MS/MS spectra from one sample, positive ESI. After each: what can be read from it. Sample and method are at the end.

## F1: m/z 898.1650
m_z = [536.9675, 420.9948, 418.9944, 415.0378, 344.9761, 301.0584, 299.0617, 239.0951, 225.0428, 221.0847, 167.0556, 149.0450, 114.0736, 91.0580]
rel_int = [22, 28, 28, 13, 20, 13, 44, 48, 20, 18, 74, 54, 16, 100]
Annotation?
Small ions: 149.0450 C5H9O5+. No confident formula. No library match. Retention time: 11.1 min.

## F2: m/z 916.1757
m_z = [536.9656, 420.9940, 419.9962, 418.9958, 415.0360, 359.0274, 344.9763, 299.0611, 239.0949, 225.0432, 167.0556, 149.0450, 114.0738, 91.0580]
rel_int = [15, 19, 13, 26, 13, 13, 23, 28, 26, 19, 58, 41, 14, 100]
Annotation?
Small ions: 149.0450 C5H9O5+. No confident formula. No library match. Retention time: 11.6 min.

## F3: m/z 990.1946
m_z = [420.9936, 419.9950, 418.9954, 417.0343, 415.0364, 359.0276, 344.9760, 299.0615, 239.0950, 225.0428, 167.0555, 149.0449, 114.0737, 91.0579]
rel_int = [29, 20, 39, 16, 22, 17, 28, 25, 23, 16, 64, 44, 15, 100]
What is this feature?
Small ions: 149.0449 C5H9O5+. No confident formula. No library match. Retention time: 11.7 min.

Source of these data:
Source given for the study: environmental samples
Acquired on: Q Exactive
Preparation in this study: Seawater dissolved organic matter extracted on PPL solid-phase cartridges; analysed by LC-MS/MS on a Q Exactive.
Setting: coastal survey (SMART)
Extract: PPL solid phase extraction
Material: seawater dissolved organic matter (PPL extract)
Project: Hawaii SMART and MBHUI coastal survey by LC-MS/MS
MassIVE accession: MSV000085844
